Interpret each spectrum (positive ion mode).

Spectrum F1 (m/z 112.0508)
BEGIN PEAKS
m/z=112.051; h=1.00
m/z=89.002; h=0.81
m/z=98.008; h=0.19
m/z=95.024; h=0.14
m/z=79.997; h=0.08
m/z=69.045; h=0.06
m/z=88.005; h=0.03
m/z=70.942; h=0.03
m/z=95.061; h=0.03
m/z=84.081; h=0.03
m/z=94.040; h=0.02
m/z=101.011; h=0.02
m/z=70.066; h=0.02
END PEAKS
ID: Tentative composition C4H6N3O+. Retention 28.0 min.

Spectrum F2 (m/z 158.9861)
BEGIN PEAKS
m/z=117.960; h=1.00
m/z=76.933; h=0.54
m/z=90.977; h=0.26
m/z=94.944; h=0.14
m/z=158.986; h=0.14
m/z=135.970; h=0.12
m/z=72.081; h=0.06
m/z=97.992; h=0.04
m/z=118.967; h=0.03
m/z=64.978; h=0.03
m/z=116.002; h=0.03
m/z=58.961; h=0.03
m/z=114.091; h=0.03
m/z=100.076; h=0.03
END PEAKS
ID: Reads as inorganic or metal-containing ion. Estimated probability 0.80. Retention 28.2 min.

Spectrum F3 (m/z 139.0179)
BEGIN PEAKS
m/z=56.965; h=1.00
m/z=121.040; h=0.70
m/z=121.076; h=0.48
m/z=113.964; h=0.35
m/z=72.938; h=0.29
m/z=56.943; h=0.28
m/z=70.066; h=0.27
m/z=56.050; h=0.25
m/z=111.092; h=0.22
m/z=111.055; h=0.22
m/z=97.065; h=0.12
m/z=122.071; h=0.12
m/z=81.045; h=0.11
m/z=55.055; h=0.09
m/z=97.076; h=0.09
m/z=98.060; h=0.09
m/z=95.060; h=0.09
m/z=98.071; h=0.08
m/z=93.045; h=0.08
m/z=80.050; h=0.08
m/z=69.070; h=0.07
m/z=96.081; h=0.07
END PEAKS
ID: No confident formula. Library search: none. Retention 27.8 min.

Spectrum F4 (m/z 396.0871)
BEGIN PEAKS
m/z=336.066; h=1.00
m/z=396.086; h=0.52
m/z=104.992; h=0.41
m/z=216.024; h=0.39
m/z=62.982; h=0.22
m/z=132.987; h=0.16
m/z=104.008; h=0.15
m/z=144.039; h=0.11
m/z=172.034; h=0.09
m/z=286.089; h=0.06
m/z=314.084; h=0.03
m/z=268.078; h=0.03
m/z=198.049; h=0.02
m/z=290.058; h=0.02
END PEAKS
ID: Mass differences fit C2H4O2 to 336.066, C6H12O6 to 216.024. No confident formula. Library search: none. Retention 27.9 min.

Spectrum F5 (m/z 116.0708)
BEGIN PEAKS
m/z=70.066; h=1.00; assignment=C4H8N+ (CH2O2 lost)
m/z=116.071; h=0.22; assignment=C5H10NO2+ precursor
m/z=74.097; h=0.15
m/z=74.938; h=0.05
m/z=92.948; h=0.02
END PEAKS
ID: Likely Proline, O=C(O)C1CCCN1 or a close isomer (C5H9NO2, [M+H]+). Class: Carboxylic acids and derivatives. Estimated probability 0.80. Retention 27.8 min.
Structure candidates for C5H9NO2 [M+H]+, most likely first: Proline, O=C(O)C1CCCN1 0.40; 2-(prop-1-enylamino)acetic acid, CC=CNCC(=O)O 0.03; something else 0.57

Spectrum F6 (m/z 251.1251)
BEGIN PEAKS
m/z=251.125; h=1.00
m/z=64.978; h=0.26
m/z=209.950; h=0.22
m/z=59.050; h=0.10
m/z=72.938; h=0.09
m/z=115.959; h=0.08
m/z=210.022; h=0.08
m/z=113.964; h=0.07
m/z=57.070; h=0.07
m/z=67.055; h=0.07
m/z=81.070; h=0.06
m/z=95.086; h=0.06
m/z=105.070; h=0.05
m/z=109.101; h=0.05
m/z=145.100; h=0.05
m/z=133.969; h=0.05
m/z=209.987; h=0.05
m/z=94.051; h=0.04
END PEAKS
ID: C12H20NaO4+; most likely C12H20O4 as [M+Na]+. No structure assigned. Retention 27.8 min.

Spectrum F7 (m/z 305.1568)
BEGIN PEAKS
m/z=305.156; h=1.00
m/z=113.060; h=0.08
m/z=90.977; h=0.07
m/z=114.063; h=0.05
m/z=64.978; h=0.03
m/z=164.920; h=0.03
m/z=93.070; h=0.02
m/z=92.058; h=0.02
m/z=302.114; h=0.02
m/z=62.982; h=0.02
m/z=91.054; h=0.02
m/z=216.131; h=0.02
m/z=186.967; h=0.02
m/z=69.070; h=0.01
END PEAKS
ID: Small ions: 113.060 C6H9O2+, 93.070 C7H9+, 91.054 C7H7+, 69.070 C5H9+. Often a marker: 91.054 (benzyl or tropylium); isomers are possible. No confident formula. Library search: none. Retention 28.1 min.

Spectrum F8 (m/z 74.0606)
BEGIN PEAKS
m/z=74.061; h=1.00; assignment=C3H8NO+ precursor
m/z=56.050; h=0.83; assignment=C3H6N+ (H2O lost)
m/z=57.034; h=0.33; assignment=C3H5O+ (NH3 lost)
m/z=57.045; h=0.09
m/z=70.066; h=0.02
m/z=57.071; h=0.02
END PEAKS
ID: Tentative composition C3H8NO+. Estimated probability 0.89. Retention 28.1 min.
Structure candidates for C3H7NO [M+H]+, most likely first: 2-aminoprop-2-en-1-ol, C=C(N)CO 0.15; N-Methylacetamide, CNC(C)=O 0.11; Propanamide, CCC(N)=O 0.09; 3-aminoprop-2-en-1-ol, NC=CCO 0.08; Aminoacetone, CC(=O)CN 0.07; something else 0.50

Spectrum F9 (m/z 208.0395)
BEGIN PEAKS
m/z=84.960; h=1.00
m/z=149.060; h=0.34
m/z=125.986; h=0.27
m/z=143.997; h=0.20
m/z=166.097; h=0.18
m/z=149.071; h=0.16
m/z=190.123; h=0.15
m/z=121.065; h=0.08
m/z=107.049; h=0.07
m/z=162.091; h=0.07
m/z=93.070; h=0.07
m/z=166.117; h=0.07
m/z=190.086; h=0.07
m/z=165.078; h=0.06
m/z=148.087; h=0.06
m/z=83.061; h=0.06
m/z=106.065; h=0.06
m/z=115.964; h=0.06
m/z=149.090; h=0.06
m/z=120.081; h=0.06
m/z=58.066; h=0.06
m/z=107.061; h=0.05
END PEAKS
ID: Small ions: 83.061 C4H7N2+. No confident formula. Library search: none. Retention 28.2 min.

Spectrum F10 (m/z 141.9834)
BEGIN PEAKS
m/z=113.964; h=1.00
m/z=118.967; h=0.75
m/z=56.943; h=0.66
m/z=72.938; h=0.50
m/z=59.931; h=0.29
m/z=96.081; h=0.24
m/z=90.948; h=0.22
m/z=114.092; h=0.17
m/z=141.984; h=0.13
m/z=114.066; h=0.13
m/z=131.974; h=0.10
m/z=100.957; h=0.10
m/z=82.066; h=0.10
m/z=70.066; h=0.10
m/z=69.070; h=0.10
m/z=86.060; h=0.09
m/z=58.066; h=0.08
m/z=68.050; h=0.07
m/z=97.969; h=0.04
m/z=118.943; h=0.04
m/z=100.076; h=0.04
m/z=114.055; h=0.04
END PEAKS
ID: No confident formula. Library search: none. Retention 27.9 min.

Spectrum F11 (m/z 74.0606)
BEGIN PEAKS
m/z=74.061; h=1.00; assignment=C3H8NO+ precursor
m/z=56.050; h=0.84; assignment=C3H6N+ (H2O lost)
m/z=57.034; h=0.33; assignment=C3H5O+ (NH3 lost)
m/z=57.045; h=0.08
m/z=70.066; h=0.02
END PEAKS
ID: Tentative composition C3H8NO+. Estimated probability 0.89. Retention 27.9 min.
Structure candidates for C3H7NO [M+H]+, most likely first: 2-aminoprop-2-en-1-ol, C=C(N)CO 0.15; N-Methylacetamide, CNC(C)=O 0.11; Propanamide, CCC(N)=O 0.09; 3-aminoprop-2-en-1-ol, NC=CCO 0.08; Aminoacetone, CC(=O)CN 0.07; something else 0.50

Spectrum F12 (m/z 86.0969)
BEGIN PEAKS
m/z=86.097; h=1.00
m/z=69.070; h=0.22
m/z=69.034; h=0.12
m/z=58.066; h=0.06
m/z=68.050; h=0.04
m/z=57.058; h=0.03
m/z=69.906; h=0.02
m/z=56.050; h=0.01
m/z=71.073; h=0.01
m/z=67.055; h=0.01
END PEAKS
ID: Mass differences fit NH3 to 69.070, C2H4 to 58.066. Small ions: 69.070 C5H9+, 56.050 C3H6N+. No confident formula. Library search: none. Retention 28.1 min.

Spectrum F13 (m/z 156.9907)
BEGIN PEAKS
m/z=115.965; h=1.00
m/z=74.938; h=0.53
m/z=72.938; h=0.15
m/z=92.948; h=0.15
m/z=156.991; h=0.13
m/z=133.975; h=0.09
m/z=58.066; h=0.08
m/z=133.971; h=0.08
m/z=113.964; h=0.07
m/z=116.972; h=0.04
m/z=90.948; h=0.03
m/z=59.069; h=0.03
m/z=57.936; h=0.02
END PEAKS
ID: Reads as inorganic or metal-containing ion. Estimated probability 0.80. Retention 28.2 min.

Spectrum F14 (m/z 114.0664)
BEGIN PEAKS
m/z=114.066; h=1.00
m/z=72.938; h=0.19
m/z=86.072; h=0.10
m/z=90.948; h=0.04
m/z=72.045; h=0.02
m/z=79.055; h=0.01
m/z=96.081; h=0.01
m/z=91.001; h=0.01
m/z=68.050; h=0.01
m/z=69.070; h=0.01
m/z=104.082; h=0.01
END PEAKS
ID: Tentative composition C4H8N3O+. Retention 28.0 min.

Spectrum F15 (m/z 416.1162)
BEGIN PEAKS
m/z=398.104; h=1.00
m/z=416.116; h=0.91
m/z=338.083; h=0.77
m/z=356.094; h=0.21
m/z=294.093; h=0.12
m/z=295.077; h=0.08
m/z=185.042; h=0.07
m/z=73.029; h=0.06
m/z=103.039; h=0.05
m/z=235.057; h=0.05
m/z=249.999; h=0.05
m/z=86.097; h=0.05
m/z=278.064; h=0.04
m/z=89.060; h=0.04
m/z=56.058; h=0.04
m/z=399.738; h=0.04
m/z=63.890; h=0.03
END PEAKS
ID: C15H23NNaO11+; most likely C15H23NO11 as [M+Na]+. No structure assigned. Retention 27.9 min.

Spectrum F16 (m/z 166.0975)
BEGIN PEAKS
m/z=124.087; h=1.00; assignment=C6H10N3+ (C2H2O lost)
m/z=120.081; h=0.44
m/z=166.097; h=0.23; assignment=C8H12N3O+ precursor
m/z=142.967; h=0.11
m/z=125.071; h=0.06; assignment=C6H9N2O+ (C2H3N lost)
m/z=103.054; h=0.03
m/z=83.930; h=0.03
m/z=83.061; h=0.03
m/z=148.075; h=0.02
END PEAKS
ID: C8H12N3O+; most likely C8H11N3O as [M+H]+. No structure assigned. Estimated probability 0.87. Retention 28.1 min.

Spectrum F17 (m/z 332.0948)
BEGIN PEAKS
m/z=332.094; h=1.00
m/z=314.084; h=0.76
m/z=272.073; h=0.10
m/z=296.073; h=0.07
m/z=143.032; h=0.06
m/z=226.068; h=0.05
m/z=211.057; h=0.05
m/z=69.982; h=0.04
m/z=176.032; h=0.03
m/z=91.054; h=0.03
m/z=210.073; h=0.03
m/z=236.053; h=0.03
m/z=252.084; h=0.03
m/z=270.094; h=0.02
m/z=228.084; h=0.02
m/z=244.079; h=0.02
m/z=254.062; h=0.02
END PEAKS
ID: The ion is C11H19NNaO9+. Retention 28.1 min.

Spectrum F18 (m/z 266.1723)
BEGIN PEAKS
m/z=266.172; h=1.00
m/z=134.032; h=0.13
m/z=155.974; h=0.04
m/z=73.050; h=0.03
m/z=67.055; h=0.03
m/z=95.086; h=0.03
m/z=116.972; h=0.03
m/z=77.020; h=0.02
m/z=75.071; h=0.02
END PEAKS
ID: The ion is C13H25NNaO3+. Another ion of the same compound would help confirm this. Retention 28.0 min.

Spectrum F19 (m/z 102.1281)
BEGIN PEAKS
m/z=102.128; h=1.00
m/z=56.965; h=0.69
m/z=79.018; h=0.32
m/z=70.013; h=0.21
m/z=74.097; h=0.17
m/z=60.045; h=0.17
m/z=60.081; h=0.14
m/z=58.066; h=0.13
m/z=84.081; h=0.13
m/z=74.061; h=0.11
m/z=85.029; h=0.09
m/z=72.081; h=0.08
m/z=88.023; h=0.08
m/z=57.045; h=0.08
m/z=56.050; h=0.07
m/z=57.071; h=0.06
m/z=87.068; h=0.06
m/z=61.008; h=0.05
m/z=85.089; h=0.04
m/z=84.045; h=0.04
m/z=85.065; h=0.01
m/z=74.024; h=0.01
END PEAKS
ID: Tentative composition C6H16N+. A better scan would help confirm this. Retention 27.8 min.

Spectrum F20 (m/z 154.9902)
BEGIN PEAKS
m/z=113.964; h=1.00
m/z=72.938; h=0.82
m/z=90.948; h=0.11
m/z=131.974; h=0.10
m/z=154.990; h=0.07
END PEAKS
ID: Reads as inorganic or metal-containing ion. Estimated probability 0.80. Retention 27.9 min.

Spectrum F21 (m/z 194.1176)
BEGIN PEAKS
m/z=194.117; h=1.00; assignment=C11H16NO2+ precursor
m/z=135.044; h=0.91; assignment=C8H7O2+ (C3H9N lost)
m/z=58.066; h=0.23; assignment=C3H8N+ (C8H8O2 lost)
m/z=107.049; h=0.17; assignment=C7H7O+ (C4H9NO lost)
m/z=176.070; h=0.02
m/z=111.968; h=0.02
END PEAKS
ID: [M]+ of C11H16NO2; best candidate, uncertain: (4-carboxyphenyl)methyl-trimethylazanium, C[N+](C)(C)Cc1ccc(C(=O)O)cc1. Estimated probability 0.58. Retention 28.0 min.
Structure candidates for C11H16NO2 [M]+, most likely first: (4-carboxyphenyl)methyl-trimethylazanium, C[N+](C)(C)Cc1ccc(C(=O)O)cc1 0.58; (3-carboxyphenyl)methyl-trimethylazanium, C[N+](C)(C)Cc1cccc(C(=O)O)c1 0.06; something else 0.36

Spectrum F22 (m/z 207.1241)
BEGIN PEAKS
m/z=115.964; h=1.00
m/z=165.113; h=0.88; assignment=C8H13N4+ (C2H2O lost)
m/z=83.061; h=0.37; assignment=C4H7N2+ (C6H8N2O lost)
m/z=124.087; h=0.35; assignment=C6H10N3+ (C4H5NO lost)
m/z=148.087; h=0.29; assignment=C8H10N3+ (C2H5NO lost)
m/z=207.124; h=0.29; assignment=C10H15N4O+ precursor
m/z=73.065; h=0.26; assignment=C4H9O+ (C6H6N4 lost)
m/z=166.098; h=0.19; assignment=C8H12N3O+ (C2H3N lost)
m/z=116.972; h=0.17
m/z=165.991; h=0.12
m/z=165.077; h=0.11; assignment=C7H9N4O+ (C3H6 lost)
m/z=156.991; h=0.10
m/z=59.050; h=0.09; assignment=C3H7O+ (C7H8N4 lost)
m/z=133.975; h=0.06
m/z=84.045; h=0.05; assignment=C4H6NO+ (C6H9N3 lost)
m/z=95.085; h=0.04; assignment=C7H11+ (C3H4N4O lost)
m/z=147.117; h=0.04
m/z=184.002; h=0.04
m/z=149.071; h=0.04; assignment=C8H9N2O+ (C2H6N2 lost)
m/z=59.061; h=0.04
m/z=138.066; h=0.04
m/z=119.086; h=0.04
END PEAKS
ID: The ion is C10H15N4O+. Estimated probability 0.95. Retention 28.2 min.

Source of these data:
Instrument: Q Exactive Plus
Sample metadata: run type: blank; method: C8 reverse phase, positive mode ddMS2, Q Exactive Plus
Dataset: acute stage Chagas disease carnitine treatment, large intestine (positive mode)
Keywords: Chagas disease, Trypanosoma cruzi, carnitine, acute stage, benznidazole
